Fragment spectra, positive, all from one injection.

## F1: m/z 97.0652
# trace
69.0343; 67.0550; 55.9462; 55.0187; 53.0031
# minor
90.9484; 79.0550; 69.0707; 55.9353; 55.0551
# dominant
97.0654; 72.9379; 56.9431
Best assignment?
Precursor loses H2O to 79.0550, CO to 69.0707. Fragments with one fitting formula: 79.0550 C6H7+. No formula scored well. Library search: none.

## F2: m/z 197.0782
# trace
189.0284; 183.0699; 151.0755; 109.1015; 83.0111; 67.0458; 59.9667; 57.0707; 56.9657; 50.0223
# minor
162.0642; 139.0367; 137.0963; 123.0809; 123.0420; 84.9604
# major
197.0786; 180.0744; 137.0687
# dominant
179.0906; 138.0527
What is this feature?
Best ion formula, uncertain: C8H14NaO4+. This spectrum alone may not be enough to confirm it. Some main peaks are unassigned, so the spectrum may be mixed.

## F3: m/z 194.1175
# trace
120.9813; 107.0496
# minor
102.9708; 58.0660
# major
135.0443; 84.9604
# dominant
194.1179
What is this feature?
Precursor loses C3H9N to 135.0443. [M]+ of C11H16NO2; best candidate, uncertain: (4-carboxyphenyl)methyl-trimethylazanium, C[N+](C)(C)Cc1ccc(C(=O)O)cc1.
Chance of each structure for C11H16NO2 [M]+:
- (4-carboxyphenyl)methyl-trimethylazanium, C[N+](C)(C)Cc1ccc(C(=O)O)cc1 53%
- (3-carboxyphenyl)methyl-trimethylazanium, C[N+](C)(C)Cc1cccc(C(=O)O)c1 5%
- not listed 42%

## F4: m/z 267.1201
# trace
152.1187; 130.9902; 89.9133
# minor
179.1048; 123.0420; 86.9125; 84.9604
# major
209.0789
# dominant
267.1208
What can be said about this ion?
Fragments with one fitting formula: 152.1187 C8H14N3+. Tentative formulas, best first: C10H15N6O3+ (score 0.34, explains 58%). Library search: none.

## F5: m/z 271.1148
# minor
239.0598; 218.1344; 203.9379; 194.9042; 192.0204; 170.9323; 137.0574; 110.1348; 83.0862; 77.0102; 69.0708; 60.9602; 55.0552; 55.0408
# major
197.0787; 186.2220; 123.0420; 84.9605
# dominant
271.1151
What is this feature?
Best ion formula, uncertain: C11H20NaO6+. This spectrum alone may not be enough to confirm it.

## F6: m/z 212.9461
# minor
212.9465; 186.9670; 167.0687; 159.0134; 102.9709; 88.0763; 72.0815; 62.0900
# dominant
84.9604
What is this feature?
Likely inorganic or metal-containing ion.

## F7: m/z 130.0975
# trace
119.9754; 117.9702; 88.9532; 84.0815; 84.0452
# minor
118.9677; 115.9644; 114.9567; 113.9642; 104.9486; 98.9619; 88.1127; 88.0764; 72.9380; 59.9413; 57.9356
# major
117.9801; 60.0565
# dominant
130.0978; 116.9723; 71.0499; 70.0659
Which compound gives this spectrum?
Ion formula C5H12N3O+; adduct and structure open. May be an in-source fragment.

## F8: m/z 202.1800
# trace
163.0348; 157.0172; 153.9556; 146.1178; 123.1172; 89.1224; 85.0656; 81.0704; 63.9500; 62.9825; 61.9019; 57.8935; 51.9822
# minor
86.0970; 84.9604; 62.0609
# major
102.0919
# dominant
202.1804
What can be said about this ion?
[M+H]+ of C11H23NO2, probably 4-Hydroxy-1-(2-hydroxyethyl)-2,2,6,6-tetramethylpiperidine, CC1(C)CC(O)CC(C)(C)N1CCO.
Chance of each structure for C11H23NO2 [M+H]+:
- 4-Hydroxy-1-(2-hydroxyethyl)-2,2,6,6-tetramethylpiperidine, CC1(C)CC(O)CC(C)(C)N1CCO 75%
- 1-(2-hydroxyethyl)-2,2,5,6-tetramethylpiperidin-4-ol, CC1C(O)CC(C)(C)N(CCO)C1C 4%
- 1-(2-hydroxyethyl)-2,2,5,5-tetramethylpiperidin-4-ol, CC1(C)CN(CCO)C(C)(C)CC1O 4%
- not listed 17%

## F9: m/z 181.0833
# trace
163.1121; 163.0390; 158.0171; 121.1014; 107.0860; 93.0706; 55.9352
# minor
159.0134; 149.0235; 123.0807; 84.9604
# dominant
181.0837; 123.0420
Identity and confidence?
Assigned ions: 123.0807 C8H11O+, 123.0420 C5H8NaO2+. Best ion formula, uncertain: C8H14NaO3+.
Chance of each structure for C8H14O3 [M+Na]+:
- 1-hydroxypropyl 2-methylbut-2-enoate, CC=C(C)C(=O)OC(O)CC 27%
- 4-hydroxy-4-methylheptane-2,6-dione, CC(=O)CC(C)(O)CC(C)=O 9%
- 1-hydroxypropyl 3-methylbut-2-enoate, CCC(O)OC(=O)C=C(C)C 7%
- 6-hydroxy-6-methylheptane-2,4-dione, CC(=O)CC(=O)CC(C)(C)O 6%
- not listed 51%

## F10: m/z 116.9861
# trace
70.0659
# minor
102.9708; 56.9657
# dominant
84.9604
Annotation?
Likely inorganic or metal-containing ion.

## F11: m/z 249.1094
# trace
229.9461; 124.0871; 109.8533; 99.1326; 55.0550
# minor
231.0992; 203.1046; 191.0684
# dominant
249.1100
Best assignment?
Precursor loses H2O to 231.0992, CH2O2 to 203.1046. Best ion formula, uncertain: C12H18NaO4+. This spectrum alone may not be enough to confirm it.

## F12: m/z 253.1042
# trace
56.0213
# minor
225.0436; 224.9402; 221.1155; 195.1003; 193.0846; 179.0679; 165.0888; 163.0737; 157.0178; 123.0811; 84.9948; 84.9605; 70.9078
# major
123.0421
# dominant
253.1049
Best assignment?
Precursor loses C2H4O2 to 193.0846. Best ion formula, uncertain: C11H18NaO5+. This spectrum alone may not be enough to confirm it.

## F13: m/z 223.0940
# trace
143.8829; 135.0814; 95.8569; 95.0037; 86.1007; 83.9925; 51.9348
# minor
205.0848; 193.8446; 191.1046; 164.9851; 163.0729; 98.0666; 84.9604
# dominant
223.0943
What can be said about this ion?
Precursor loses H2O to 205.0848, C2H4O2 to 163.0729. Best ion formula, uncertain: C10H16NaO4+. This spectrum alone may not be enough to confirm it.

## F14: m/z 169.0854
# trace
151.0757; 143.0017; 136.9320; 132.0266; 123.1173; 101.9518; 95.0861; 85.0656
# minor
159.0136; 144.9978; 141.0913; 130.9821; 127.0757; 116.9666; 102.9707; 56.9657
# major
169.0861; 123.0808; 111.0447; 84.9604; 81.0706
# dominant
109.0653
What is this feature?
Precursor loses C2H2O to 127.0757, CH2O2 to 123.0808, C2H4O2 to 109.0653. Main product ions: 123.0808 C8H11O+, 109.0653 C7H9O+. Ion C9H13O3+, likely [M+H]+ of C9H12O3; structure open.
Chance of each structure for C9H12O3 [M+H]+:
- 3-methyl-2-(3-oxobutyl)-2H-furan-5-one, CC(=O)CCC1OC(=O)C=C1C 18%
- 3,5-dimethyl-5-(2-oxopropyl)furan-2-one, CC(=O)CC1(C)C=C(C)C(=O)O1 14%
- CC(=O)CCC1=C(C)COC1=O (in silico) 7%
- CC(=O)CC1OC(=O)C(C)=C1C (in silico) 3%
- not listed 58%

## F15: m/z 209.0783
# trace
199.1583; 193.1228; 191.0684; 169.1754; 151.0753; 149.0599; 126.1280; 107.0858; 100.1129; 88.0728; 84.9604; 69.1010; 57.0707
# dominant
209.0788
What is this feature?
Precursor loses H2O to 191.0684. Best ion formula, uncertain: C9H14NaO4+. This spectrum alone may not be enough to confirm it.

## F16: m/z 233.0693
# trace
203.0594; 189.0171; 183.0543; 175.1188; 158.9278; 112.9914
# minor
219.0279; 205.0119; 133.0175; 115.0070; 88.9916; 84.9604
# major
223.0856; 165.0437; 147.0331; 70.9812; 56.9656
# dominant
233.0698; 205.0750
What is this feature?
Reads as calcium adduct ion (CaC8H17O5+).

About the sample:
MS platform: Q Exactive
Preparation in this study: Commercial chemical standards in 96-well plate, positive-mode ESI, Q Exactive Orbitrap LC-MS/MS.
Material: ARGININE
Run type: standard
Method: positive ESI, Q Exactive Orbitrap
Dataset: MSMS-Chooser - GNPS00005
